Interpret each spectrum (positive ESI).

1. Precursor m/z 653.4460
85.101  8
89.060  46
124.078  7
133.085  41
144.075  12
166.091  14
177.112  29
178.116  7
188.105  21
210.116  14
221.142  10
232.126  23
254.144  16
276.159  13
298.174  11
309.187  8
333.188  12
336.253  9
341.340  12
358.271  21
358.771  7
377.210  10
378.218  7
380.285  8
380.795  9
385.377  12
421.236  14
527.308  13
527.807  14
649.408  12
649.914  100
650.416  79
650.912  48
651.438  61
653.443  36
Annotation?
Small ions: 89.060 C4H9O2+, 85.101 C6H13+. Observed at 8.0 min.

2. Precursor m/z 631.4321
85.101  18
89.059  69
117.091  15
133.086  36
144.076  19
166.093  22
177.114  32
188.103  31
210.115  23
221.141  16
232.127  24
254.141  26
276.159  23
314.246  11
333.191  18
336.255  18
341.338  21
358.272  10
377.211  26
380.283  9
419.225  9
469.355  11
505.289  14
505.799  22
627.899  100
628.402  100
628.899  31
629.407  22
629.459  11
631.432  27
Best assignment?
Small ions: 144.076 C5H10N3O2+, 133.086 C6H13O3+, 89.059 C4H9O2+, 85.101 C6H13+. Observed at 8.0 min.

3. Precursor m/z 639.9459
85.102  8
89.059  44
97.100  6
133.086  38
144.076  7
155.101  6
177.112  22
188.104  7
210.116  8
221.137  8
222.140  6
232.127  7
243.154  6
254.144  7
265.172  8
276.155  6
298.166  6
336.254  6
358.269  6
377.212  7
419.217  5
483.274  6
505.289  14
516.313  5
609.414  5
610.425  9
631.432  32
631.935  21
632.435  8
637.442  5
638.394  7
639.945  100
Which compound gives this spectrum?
Small ions: 144.076 C5H10N3O2+, 133.086 C6H13O3+, 97.100 C7H13+, 89.059 C4H9O2+, 85.102 C6H13+. Observed at 8.0 min.

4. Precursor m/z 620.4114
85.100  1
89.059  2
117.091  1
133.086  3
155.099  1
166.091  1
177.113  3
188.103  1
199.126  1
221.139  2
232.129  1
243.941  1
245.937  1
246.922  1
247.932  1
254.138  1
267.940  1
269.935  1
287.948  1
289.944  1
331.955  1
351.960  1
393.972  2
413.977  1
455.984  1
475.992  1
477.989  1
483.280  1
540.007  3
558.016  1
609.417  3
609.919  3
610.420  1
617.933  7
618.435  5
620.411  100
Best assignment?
Small ions: 133.086 C6H13O3+, 117.091 C6H13O2+, 89.059 C4H9O2+. Observed at 8.0 min.

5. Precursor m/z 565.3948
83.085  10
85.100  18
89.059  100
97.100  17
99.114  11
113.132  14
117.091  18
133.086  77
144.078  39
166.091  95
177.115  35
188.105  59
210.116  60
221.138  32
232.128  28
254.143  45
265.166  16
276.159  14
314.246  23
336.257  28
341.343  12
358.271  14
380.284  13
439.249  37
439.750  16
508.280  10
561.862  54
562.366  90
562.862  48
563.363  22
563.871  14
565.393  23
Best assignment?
Small ions: 117.091 C6H13O2+, 113.132 C8H17+, 83.085 C6H11+. Observed at 8.0 min.

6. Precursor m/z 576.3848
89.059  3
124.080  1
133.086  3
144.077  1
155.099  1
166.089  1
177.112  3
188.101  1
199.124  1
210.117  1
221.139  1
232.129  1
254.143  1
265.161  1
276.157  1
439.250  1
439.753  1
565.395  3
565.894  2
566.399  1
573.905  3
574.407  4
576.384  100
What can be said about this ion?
Small ions: 133.086 C6H13O3+, 89.059 C4H9O2+. Observed at 8.0 min.

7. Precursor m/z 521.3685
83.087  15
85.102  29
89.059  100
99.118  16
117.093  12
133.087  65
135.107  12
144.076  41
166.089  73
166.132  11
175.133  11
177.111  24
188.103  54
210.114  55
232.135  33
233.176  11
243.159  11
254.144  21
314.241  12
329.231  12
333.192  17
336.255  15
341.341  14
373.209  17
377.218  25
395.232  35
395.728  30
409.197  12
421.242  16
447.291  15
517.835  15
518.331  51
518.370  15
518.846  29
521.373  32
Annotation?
Small ions: 144.076 C5H10N3O2+, 89.059 C4H9O2+, 85.102 C6H13+. Observed at 8.1 min.

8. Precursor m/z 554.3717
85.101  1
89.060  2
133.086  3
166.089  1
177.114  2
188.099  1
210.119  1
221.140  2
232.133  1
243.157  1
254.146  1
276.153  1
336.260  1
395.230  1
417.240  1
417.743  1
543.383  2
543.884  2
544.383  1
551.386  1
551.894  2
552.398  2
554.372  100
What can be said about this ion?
Small ions: 89.060 C4H9O2+, 85.101 C6H13+. Observed at 8.1 min.

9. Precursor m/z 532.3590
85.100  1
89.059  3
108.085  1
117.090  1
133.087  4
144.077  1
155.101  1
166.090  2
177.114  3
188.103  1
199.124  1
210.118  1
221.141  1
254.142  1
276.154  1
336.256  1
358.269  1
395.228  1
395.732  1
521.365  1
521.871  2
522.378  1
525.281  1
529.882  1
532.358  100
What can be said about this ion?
Small ions: 144.077 C5H10N3O2+, 133.087 C6H13O3+, 89.059 C4H9O2+. Observed at 8.1 min.

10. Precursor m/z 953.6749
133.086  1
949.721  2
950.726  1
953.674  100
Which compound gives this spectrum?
Ion formula probably C48H98NaO16+. This ion alone may not settle the call. Observed at 8.1 min.

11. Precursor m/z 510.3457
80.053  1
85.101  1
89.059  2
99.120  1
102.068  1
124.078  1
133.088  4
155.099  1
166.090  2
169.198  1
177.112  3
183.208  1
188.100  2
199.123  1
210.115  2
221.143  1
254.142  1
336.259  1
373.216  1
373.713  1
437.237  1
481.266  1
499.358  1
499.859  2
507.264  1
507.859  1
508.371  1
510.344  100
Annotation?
Ion formula probably C25H54NO5P2+. A better scan would help confirm this. Observed at 8.1 min.

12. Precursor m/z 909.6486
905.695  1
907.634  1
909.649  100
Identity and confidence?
Ion formula probably C46H94NaO15+. This ion alone may not settle the call. Observed at 8.1 min.

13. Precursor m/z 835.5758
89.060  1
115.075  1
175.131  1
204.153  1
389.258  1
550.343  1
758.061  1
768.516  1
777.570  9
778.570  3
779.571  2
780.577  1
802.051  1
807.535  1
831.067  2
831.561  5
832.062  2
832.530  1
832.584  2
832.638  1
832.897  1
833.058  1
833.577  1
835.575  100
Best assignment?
Small ions: 115.075 C6H11O2+, 89.060 C4H9O2+. Observed at 8.1 min.

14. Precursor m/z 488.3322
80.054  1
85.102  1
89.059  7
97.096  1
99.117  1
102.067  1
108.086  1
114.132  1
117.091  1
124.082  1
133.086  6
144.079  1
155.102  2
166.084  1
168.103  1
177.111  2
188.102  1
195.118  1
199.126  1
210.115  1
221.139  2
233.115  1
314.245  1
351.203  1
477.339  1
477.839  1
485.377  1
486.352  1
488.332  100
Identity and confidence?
Small ions: 133.086 C6H13O3+, 117.091 C6H13O2+, 99.117 C7H15+, 85.102 C6H13+. Observed at 8.1 min.

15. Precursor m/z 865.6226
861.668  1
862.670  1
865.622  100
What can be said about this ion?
Ion formula probably C44H90NaO14+. This ion alone may not settle the call. Observed at 8.1 min.

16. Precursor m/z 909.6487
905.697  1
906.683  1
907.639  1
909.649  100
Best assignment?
Ion formula probably C46H94NaO15+. This ion alone may not settle the call. Observed at 8.2 min.
